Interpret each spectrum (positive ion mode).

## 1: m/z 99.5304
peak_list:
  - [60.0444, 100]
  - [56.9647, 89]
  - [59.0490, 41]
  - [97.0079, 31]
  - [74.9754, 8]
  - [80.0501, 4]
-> Formula: undetermined. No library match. Retention 5.8 min.

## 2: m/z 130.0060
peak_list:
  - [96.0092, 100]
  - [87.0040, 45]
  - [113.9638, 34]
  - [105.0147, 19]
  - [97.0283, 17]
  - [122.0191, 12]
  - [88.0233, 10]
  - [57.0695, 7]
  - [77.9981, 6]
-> Formula: undetermined. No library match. Retention 6.4 min.

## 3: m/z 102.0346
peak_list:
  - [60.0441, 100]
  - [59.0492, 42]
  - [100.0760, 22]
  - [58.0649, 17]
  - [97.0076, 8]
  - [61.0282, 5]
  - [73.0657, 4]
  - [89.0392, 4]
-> Formula: undetermined. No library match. Retention 6.5 min.

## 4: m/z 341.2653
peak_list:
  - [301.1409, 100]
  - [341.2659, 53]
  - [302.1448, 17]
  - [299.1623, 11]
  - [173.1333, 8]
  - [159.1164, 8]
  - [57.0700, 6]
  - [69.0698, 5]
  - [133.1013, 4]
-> Low-mass fragments fit 57.0700 C4H9+. Formula: undetermined. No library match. Retention 9.3 min.

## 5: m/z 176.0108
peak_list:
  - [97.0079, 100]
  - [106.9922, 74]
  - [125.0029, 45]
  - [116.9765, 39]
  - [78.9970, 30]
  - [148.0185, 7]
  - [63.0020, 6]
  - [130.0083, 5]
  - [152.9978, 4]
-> Formula candidates: C4H6N3O3S+, score 0.68. If right, neutral C4H5N3O3S, [M+H]+. Under C4H6N3O3S+: main product ions: 148.0185 C3H6N3O2S+, 130.0083 C3H4N3OS+, 116.9765 C2HN2O2S+. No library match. Retention 2.7 min.

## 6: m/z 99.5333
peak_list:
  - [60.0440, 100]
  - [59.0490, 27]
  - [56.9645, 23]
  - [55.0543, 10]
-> Formula: undetermined. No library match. Retention 7.0 min.

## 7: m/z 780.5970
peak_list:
  - [780.5981, 100, "C44H83N3O6P+ (precursor)"]
  - [762.5898, 56, "C44H81N3O5P+ loss of H2O"]
  - [184.0733, 40]
  - [778.5636, 17]
  - [326.3783, 15, "C22H48N+"]
  - [764.5950, 7]
  - [427.2474, 5]
  - [313.2734, 4, "C19H37O3+"]
  - [327.3802, 3]
-> Ion formula probably C44H83N3O6P+. Retention 10.0 min.

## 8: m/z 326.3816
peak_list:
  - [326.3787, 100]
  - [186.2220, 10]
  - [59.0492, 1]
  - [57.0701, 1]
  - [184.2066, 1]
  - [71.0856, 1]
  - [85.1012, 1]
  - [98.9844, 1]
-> Low-mass fragments fit 85.1012 C6H13+, 71.0856 C5H11+, 59.0492 C3H7O+, 57.0701 C4H9+. Formula: undetermined. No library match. Retention 13.3 min.

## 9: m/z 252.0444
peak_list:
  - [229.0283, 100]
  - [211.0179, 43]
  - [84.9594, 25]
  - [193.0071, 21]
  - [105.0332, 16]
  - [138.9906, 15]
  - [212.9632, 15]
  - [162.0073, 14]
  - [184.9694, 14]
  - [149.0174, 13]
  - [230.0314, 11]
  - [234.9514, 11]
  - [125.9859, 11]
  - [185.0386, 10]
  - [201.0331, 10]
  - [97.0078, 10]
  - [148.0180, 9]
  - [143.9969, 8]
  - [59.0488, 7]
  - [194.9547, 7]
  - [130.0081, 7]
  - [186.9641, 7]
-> Reads as metal adduct ion. Retention 5.3 min.

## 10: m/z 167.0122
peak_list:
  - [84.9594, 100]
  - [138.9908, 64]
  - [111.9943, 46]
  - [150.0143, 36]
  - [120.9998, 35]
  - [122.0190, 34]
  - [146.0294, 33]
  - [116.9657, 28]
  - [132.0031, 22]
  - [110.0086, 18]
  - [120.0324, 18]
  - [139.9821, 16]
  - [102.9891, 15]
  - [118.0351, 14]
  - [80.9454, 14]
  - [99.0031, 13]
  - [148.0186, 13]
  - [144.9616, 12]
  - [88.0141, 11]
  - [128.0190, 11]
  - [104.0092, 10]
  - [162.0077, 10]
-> Reads as metal adduct ion. Retention 5.2 min.

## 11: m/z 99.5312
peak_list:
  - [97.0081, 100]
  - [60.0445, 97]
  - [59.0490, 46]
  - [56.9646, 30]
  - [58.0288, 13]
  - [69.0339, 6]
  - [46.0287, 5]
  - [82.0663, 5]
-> Formula: undetermined. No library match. Retention 4.4 min.

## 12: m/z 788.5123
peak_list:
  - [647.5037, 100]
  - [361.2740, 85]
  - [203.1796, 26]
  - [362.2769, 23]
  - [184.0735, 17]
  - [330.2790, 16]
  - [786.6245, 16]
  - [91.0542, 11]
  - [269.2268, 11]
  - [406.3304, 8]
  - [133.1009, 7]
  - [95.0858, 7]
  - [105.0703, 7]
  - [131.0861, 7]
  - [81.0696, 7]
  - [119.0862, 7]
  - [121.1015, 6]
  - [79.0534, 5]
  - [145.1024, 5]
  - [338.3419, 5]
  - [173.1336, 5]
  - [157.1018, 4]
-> Low-mass fragments fit 145.1024 C11H13+, 133.1009 C10H13+, 131.0861 C10H11+, 121.1015 C9H13+, 119.0862 C9H11+, 105.0703 C8H9+, 95.0858 C7H11+, 91.0542 C7H7+, 81.0696 C6H9+. Formula: undetermined. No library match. Retention 11.2 min.

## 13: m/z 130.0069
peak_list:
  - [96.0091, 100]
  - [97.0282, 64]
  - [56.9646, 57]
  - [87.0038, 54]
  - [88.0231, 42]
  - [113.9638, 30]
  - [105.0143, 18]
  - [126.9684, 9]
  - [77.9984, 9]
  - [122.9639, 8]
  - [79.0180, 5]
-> Low-mass fragments fit 79.0180 C5H3O+. Formula: undetermined. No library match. Retention 2.9 min.

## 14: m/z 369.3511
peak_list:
  - [147.0656, 100]
  - [129.0548, 97]
  - [57.0697, 79, "C4H9+"]
  - [95.0856, 72, "C7H11+"]
  - [101.0600, 62]
  - [109.1013, 54, "C8H13+"]
  - [161.1324, 52, "C12H17+"]
  - [71.0853, 52, "C5H11+"]
  - [69.0697, 50, "C5H9+"]
  - [81.0697, 49, "C6H9+"]
  - [111.0442, 40]
  - [123.1163, 27, "C9H15+"]
  - [175.1492, 26, "C13H19+"]
  - [83.0852, 24, "C6H11+"]
  - [90.0922, 23]
  - [135.1169, 23, "C10H15+"]
  - [149.1319, 21, "C11H17+"]
  - [55.0543, 20, "C4H7+"]
  - [98.9848, 19]
  - [85.1018, 18, "C6H13+"]
  - [67.0534, 16, "C5H7+"]
  - [217.1982, 15]
-> Ion formula probably C27H45+. Retention 11.3 min.

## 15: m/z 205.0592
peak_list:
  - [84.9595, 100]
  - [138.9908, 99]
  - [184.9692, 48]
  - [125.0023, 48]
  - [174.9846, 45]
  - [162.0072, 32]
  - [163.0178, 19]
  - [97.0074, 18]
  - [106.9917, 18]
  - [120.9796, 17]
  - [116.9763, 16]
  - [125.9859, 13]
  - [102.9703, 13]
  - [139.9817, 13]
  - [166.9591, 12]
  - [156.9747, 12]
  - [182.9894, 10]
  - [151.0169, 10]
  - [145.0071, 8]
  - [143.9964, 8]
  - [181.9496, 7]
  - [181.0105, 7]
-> Probably not a sample metabolite as such: calcium adduct ion, CaC4H16NO4Na+. Retention 5.8 min.

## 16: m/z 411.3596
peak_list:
  - [97.0649, 100, "C6H9O+"]
  - [109.0647, 81, "C7H9O+"]
  - [368.3895, 65]
  - [57.0699, 43, "C4H9+"]
  - [149.0240, 35]
  - [411.3640, 33, "C29H47O+ (precursor)"]
  - [95.0856, 32, "C7H11+"]
  - [81.0700, 31, "C6H9+"]
  - [71.0855, 29, "C5H11+"]
  - [83.0850, 27, "C6H11+"]
  - [123.1172, 26, "C9H15+"]
  - [89.0594, 24]
  - [137.1330, 21, "C10H17+"]
  - [369.3930, 20]
  - [107.0858, 20, "C8H11+"]
  - [45.0336, 19, "C2H5O+"]
  - [203.1797, 15, "C15H23+"]
  - [55.0539, 15, "C4H7+"]
  - [149.1346, 14]
  - [119.0863, 14, "C9H11+"]
  - [85.1009, 13, "C6H13+"]
  - [217.1946, 13, "C16H25+"]
-> Ion C29H47O+, likely [M+H]+ of C29H46O; structure open. A better scan would help confirm this. Retention 11.5 min.
Chance of each structure for C29H46O [M+H]+: Stigmasta-4,22-dien-3-one, CCC(C=CC(C)C1CCC2C3CCC4=CC(=O)CCC4(C)C3CCC12C)C(C)C: 0.18; CCC(=CCC(C)C)C(C)C1CCC2C3CCC4=CC(=O)CCC4(C)C3CCC12C: 0.05; CC(C)=C(C)CCC(C)C1CCC2C3C(C)CC4=CC(=O)CCC4(C)C3CCC12C: 0.03; CC=C(CCC(C)C1CCC2C3CCC4=CC(=O)CCC4(C)C3CCC12C)C(C)C: 0.03; none of these: 0.71

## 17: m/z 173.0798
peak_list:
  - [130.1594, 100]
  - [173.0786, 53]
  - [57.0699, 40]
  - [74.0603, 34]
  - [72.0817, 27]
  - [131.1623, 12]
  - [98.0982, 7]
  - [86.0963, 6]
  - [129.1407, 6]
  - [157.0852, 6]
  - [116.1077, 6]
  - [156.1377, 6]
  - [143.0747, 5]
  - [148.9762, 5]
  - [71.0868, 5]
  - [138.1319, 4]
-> Low-mass fragments fit 57.0699 C4H9+. Formula: undetermined. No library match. Retention 13.9 min.

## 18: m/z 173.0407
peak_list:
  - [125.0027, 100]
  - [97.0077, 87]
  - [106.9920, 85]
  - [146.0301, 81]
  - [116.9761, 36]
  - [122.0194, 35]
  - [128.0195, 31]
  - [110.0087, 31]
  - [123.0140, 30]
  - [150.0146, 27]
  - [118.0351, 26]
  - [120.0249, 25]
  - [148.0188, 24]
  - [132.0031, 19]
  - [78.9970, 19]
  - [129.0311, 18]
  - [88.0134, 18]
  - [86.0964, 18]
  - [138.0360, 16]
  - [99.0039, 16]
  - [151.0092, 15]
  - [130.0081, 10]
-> Mass differences fit HCN to 146.0301, CH3NO to 128.0195. Formula: undetermined. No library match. Retention 0.9 min.

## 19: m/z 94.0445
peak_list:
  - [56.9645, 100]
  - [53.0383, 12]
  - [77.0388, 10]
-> Formula: undetermined. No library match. Retention 4.0 min.

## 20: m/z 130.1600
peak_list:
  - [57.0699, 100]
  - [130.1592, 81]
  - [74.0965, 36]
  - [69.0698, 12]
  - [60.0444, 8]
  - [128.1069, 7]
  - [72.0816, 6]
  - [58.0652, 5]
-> Low-mass fragments fit 74.0965 C4H12N+, 72.0816 C4H10N+, 58.0652 C3H8N+, 57.0699 C4H9+. Formula: undetermined. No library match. Retention 13.4 min.

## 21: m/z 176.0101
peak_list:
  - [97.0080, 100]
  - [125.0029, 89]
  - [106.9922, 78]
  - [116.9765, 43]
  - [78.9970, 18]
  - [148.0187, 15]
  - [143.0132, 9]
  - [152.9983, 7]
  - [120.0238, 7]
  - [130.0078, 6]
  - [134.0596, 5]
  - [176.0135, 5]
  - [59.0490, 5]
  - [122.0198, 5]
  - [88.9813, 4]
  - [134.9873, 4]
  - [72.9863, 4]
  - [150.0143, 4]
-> Low-mass fragments fit 59.0490 C3H7O+. Formula candidates: C4H6N3O3S+, score 0.47; C5H7NO4P+, score 0.09. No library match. Retention 8.2 min.

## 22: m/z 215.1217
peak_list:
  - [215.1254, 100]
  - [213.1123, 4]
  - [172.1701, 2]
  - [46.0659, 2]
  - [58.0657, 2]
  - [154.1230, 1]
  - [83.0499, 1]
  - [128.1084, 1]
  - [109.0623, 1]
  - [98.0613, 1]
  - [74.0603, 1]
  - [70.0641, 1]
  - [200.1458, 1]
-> Low-mass fragments fit 98.0613 C5H8NO+, 83.0499 C5H7O+, 74.0603 C3H8NO+, 70.0641 C4H8N+, 58.0657 C3H8N+, 46.0659 C2H8N+. Formula: undetermined. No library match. Retention 12.6 min.

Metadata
Sample origin: Taonia atomaria
Mass spectrometer: LCMS-qTOF
Preparation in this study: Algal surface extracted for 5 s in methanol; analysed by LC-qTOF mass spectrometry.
Study design: Surface metabolites of the brown alga Taonia atomaria were extracted by a brief methanol dip as part of the EMBRC-France EMPREINTES project.
Material: algal surface extract
Extract: methanol, 5 s surface dip
Dataset: Taonia atomaria EMPREINTES project
MassIVE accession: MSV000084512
